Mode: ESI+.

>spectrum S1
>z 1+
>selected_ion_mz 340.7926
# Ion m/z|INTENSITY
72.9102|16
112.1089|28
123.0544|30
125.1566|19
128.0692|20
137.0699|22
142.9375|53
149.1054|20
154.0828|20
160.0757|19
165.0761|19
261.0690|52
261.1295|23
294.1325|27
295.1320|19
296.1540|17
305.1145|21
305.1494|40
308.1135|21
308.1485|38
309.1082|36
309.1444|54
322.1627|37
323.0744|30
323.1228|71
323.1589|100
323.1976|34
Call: Fragments with one fitting formula: 123.0544 C6H7N2O+. tR 0.6 min.

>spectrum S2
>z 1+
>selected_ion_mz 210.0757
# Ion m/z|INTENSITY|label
78.8699|1|
100.0458|1|
101.9598|1|
122.0589|1|
128.0688|1|
136.0745|2|C8H10NO+ loss of C2H2O3
146.0957|2|
148.0746|3|C9H10NO+ loss of CH2O3
150.0537|3|C8H8NO2+ loss of C2H4O2
150.0904|7|
151.0379|1|
152.0219|1|
152.0701|1|
152.1073|1|
153.9086|1|
162.9936|1|
164.0338|2|C8H6NO3+ loss of C2H6O
164.0702|11|C9H10NO2+ loss of CH2O2
164.1059|5|
166.0496|2|C8H8NO3+ loss of C2H4O
166.0853|4|C9H12NO2+ loss of CO2
174.0910|8|
178.0490|4|C9H8NO3+ loss of CH4O
178.0852|3|
182.0800|9|C9H12NO3+ loss of CO
182.1017|2|
186.9646|3|
192.0289|2|
192.0649|45|C10H10NO3+ loss of H2O
192.1009|40|
192.1372|2|
210.0753|100|precursor
Call: C10H12NO4+; most likely C10H11NO4 as [M+H]+. No structure assigned. tR 0.9 min.

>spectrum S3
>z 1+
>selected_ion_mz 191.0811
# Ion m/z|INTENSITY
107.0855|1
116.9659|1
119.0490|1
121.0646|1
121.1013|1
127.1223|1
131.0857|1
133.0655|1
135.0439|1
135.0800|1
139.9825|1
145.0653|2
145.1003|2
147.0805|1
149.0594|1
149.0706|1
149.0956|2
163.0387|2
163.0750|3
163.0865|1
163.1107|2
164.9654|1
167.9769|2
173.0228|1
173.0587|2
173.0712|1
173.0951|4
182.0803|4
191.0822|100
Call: Ion formula probably C10H11N2O2+. This ion alone may not settle the call. tR 1.1 min.

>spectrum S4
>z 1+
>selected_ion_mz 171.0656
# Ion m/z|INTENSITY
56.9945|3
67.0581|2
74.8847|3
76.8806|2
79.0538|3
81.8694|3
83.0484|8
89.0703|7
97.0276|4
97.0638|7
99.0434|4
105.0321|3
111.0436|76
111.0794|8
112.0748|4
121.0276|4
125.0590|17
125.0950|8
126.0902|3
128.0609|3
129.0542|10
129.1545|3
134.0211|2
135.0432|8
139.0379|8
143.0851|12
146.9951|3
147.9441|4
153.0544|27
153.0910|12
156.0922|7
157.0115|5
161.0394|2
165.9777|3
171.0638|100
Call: Losses from the precursor: H2O to 153.0544, C2H2O to 129.0542, C2H4O2 to 111.0436. Fragments with one fitting formula: 153.0544 C8H9O3+, 129.0542 C6H9O3+, 125.0590 C7H9O2+, 111.0436 C6H7O2+, 99.0434 C5H7O2+, 97.0276 C5H5O2+, 89.0703 C3H9N2O+, 83.0484 C5H7O+. tR 1.2 min.

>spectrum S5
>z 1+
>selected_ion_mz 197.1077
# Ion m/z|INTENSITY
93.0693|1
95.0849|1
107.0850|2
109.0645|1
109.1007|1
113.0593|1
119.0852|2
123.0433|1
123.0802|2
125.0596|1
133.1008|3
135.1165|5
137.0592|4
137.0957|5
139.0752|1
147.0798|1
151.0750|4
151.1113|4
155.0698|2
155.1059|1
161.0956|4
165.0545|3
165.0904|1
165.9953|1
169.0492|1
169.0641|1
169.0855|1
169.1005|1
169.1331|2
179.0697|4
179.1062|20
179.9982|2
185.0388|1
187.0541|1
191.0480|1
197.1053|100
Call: Fragments with one fitting formula: 135.1165 C10H15+, 133.1008 C10H13+, 119.0852 C9H11+, 107.0850 C8H11+. tR 3.9 min.

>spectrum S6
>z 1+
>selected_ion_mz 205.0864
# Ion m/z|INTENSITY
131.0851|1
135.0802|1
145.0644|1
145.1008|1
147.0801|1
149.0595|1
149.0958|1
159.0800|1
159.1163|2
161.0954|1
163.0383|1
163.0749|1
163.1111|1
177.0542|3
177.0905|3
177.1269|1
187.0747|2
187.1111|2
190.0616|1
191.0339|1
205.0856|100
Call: Losses from the precursor: H2O to 187.0747, CO to 177.0905, C2H4 to 177.0542, C2H2O to 163.0749. Fragments with one fitting formula: 149.0958 C10H13O+, 145.1008 C11H13+, 135.0802 C9H11O+, 131.0851 C10H11+. tR 4.4 min.

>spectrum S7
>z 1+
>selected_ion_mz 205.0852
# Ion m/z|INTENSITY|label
105.0693|1|C8H9+
109.0642|1|C7H9O+ loss of C5H4O2
117.0694|1|C9H9+ loss of C3H4O3
119.0849|1|C9H11+ loss of C3H2O3
121.0641|1|C8H9O+ loss of C4H4O2
121.1007|1|C9H13+ loss of C3O3
131.0851|2|C10H11+ loss of C2H2O3
133.0640|1|C9H9O+ loss of C3H4O2
133.1007|1|C10H13+ loss of C2O3
135.0433|1|C8H7O2+ loss of C4H6O
135.0800|2|C9H11O+ loss of C3H2O2
135.1162|1|
145.0642|2|C10H9O+ loss of C2H4O2
145.1007|4|
147.0799|2|C10H11O+ loss of C2H2O2
147.1166|1|
149.0591|1|C9H9O2+ loss of C3H4O
149.0957|2|C10H13O+ loss of C2O2
159.0800|3|C11H11O+ loss of CH2O2
159.1163|5|
161.0957|2|C11H13O+ loss of CO2
161.1325|1|
163.0748|3|C10H11O2+ loss of C2H2O
163.1112|4|
169.1008|1|
173.0598|1|C11H9O2+ loss of CH4O
177.0542|2|C10H9O3+ loss of C2H4
177.0906|9|C11H13O2+ loss of CO
177.1268|4|
187.0381|1|
187.0747|4|C12H11O2+ loss of H2O
187.1111|7|
187.1473|1|
190.0614|1|
191.0697|1|C11H11O3+ loss of CH2
205.0852|100|precursor
Call: Ion formula C12H13O3+; adduct and structure open. A better scan would help confirm this. tR 6.1 min.

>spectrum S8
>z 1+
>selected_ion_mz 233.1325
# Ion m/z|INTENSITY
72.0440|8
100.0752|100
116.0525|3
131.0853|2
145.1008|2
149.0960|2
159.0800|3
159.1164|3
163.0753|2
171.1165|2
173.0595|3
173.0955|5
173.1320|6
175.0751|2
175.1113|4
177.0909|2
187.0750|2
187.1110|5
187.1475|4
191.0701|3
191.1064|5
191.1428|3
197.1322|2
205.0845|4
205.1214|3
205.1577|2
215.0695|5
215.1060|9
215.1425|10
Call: Ion formula probably C18H17+. May be an in-source fragment. tR 6.4 min.

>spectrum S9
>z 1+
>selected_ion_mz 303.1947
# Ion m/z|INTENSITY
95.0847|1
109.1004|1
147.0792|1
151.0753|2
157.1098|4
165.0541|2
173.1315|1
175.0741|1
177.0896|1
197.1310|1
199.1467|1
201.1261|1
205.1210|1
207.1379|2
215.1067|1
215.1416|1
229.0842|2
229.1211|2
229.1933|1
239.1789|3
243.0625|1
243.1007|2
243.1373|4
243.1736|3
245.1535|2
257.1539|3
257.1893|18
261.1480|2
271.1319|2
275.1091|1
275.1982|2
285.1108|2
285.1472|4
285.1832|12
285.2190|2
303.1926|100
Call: Losses from the precursor: H2O to 285.1832, CH2O2 to 257.1893, C2H4O2 to 243.1736, CH2O2 + H2O to 239.1789. Candidate ion formulas, none certain: C19H27O3+ (52% of fragment height). Assuming C19H27O3+: fragment formulas: 285.1832 C19H25O2+, 261.1480 C16H21O3+, 257.1893 C18H25O+, 245.1535 C16H21O2+, 243.1736 C17H23O+, 243.1373 C16H19O2+, 239.1789 C18H23+, 229.1211 C15H17O2+, 215.1416 C15H19O+, 215.1067 C14H15O2+, 207.1379 C13H19O2+, 205.1210 C13H17O2+, 201.1261 C14H17O+, 199.1467 C15H19+, 197.1310 C15H17+, 177.0896 C11H13O2+, 175.0741 C11H11O2+, 173.1315 C13H17+, 165.0541 C9H9O3+, 151.0753 C9H11O2+, 147.0792 C10H11O+, 109.1004 C8H13+, 95.0847 C7H11+. tR 8.3 min.

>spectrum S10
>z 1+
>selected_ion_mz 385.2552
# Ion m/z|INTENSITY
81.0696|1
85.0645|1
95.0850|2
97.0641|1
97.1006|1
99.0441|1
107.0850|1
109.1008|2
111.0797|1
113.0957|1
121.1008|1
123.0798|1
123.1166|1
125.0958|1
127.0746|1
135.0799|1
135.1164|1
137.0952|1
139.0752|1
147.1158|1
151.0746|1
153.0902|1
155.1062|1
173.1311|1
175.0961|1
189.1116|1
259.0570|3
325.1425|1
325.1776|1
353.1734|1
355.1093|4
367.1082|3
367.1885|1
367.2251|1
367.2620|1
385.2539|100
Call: Fragments with one fitting formula: 155.1062 C9H15O2+, 139.0752 C8H11O2+, 137.0952 C9H13O+, 135.1164 C10H15+, 135.0799 C9H11O+, 127.0746 C7H11O2+, 125.0958 C8H13O+, 123.1166 C9H15+, 123.0798 C8H11O+, 121.1008 C9H13+, 113.0957 C7H13O+, 111.0797 C7H11O+, 109.1008 C8H13+, 107.0850 C8H11+, 99.0441 C5H7O2+, 97.1006 C7H13+, 97.0641 C6H9O+, 95.0850 C7H11+, 85.0645 C5H9O+, 81.0696 C6H9+. tR 9.0 min.

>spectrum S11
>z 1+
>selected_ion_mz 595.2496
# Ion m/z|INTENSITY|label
109.1010|35|C8H13+
123.0418|58|C5H8NaO2+
123.0807|49|C8H11O+
125.0957|58|C8H13O+
165.0895|63|C10H13O2+
181.0838|65|C8H14NaO3+
195.0979|45|C9H16NaO3+
199.0738|39|C13H11O2+
209.0781|51|C9H14NaO4+
211.0929|50|C9H16NaO4+
221.1138|54|C11H18NaO3+
223.0954|62|C12H15O4+
225.1093|54|C10H18NaO4+
227.1241|36|C10H20NaO4+
229.1426|62|C12H21O4+
237.1084|54|C11H18NaO4+
239.0899|52|C12H15O5+
251.0879|52|C11H16NaO5+
263.1248|35|C13H20NaO4+
267.1196|52|C12H20NaO5+
303.1571|39|C18H23O4+
321.1650|61|
323.1831|47|
332.8951|35|
349.1615|40|C17H26NaO6+
349.1978|58|C18H30NaO5+
351.2153|56|C20H31O5+
353.7205|37|
361.1617|63|C18H26NaO6+
396.2059|40|C28H28O2+•
407.2016|100|C20H32NaO7+
423.2308|52|C30H31O2+
451.2287|59|
455.0619|36|
502.1538|39|
509.1731|38|
Call: Ion formula probably C31H40NaO10+. tR 9.0 min.

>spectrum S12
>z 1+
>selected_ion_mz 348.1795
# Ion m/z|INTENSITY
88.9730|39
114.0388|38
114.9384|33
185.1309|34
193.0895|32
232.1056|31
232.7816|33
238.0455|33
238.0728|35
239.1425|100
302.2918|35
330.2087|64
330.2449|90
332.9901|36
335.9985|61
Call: Ion formula probably C19H26NO5+. A better scan would help confirm this. tR 9.2 min.

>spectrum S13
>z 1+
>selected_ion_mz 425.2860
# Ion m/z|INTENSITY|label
59.0495|2|
69.0698|1|
81.0694|4|C6H9+
83.0850|2|C6H11+
93.0691|1|
95.0849|4|C7H11+
97.0640|2|
97.1007|2|
99.0795|2|C6H11O+
107.0852|2|C8H11+
109.1007|5|C8H13+
111.0792|1|
119.0845|2|C9H11+
121.1004|2|C9H13+
123.1160|2|
125.0951|2|C8H13O+
135.1155|2|C10H15+
137.0952|2|C9H13O+
147.1154|2|C11H15+
149.0947|2|C10H13O+
149.1319|1|
151.0739|2|
157.0992|1|
193.1212|1|
200.9319|33|
207.1368|2|
231.1359|1|
256.9941|12|
297.1663|41|C14H26NaO5+
313.0569|3|
322.3073|2|
362.2350|2|
379.2570|1|
389.2272|3|
407.2903|2|
425.2838|100|precursor
Call: C22H42NaO6+; most likely C22H42O6 as [M+Na]+. No structure assigned. Likely class: Fatty Acyls. tR 9.4 min.
Structure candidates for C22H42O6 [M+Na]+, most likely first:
  0.34 Span 40, CCCCCCCCCCCCCCCC(=O)OCC(O)C1OCC(O)C1O
  0.66 none of these

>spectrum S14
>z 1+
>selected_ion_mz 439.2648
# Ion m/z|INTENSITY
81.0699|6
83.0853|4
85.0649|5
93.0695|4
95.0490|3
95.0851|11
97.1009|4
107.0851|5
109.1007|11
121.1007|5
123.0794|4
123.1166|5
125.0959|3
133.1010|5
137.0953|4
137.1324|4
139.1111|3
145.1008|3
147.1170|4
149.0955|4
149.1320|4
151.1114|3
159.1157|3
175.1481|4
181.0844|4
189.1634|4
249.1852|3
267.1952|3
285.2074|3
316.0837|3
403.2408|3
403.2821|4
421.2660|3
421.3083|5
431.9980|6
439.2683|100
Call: Fragments with one fitting formula: 151.1114 C10H15O+, 149.1320 C11H17+, 149.0955 C10H13O+, 145.1008 C11H13+, 139.1111 C9H15O+, 137.1324 C10H17+, 137.0953 C9H13O+, 133.1010 C10H13+, 125.0959 C8H13O+, 123.1166 C9H15+, 121.1007 C9H13+, 109.1007 C8H13+, 107.0851 C8H11+, 97.1009 C7H13+, 95.0851 C7H11+, 95.0490 C6H7O+, 93.0695 C7H9+, 85.0649 C5H9O+, 83.0853 C6H11+, 81.0699 C6H9+. tR 9.6 min.

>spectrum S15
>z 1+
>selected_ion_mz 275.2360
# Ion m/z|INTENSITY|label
81.0695|2|C6H9+
95.0849|3|C7H11+
107.0844|2|C8H11+
109.1010|4|C8H13+
119.0845|2|C9H11+
121.1010|3|C9H13+
123.0796|2|C8H11O+
123.1156|3|C9H15+
133.0996|2|
135.1158|3|C10H15+
145.1002|2|C11H13+
147.1166|3|C11H15+
149.0943|3|
149.1320|4|C11H17+
151.0375|2|
159.1152|2|
161.1307|3|
163.1103|2|C11H15O+
163.1477|3|C12H19+
165.1268|4|C11H17O+
175.1473|3|C13H19+
177.1261|2|C12H17O+ loss of C7H14
177.1625|2|C13H21+ loss of C6H10O
189.1622|2|C14H21+ loss of C5H10O
201.1614|3|
215.1051|2|
215.1414|2|
215.1774|3|
229.1204|2|
229.1558|2|
229.1958|3|
257.1159|2|
257.1526|4|
257.1886|9|
257.2255|5|C19H29+ loss of H2O
275.2360|100|precursor
Call: Ion formula C19H31O+; adduct and structure open. tR 10.5 min.

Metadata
Source given for the study: environmental samples
MS platform: LTQ Orbitrap Elite
Run details: material: sea spray aerosol on filter
Data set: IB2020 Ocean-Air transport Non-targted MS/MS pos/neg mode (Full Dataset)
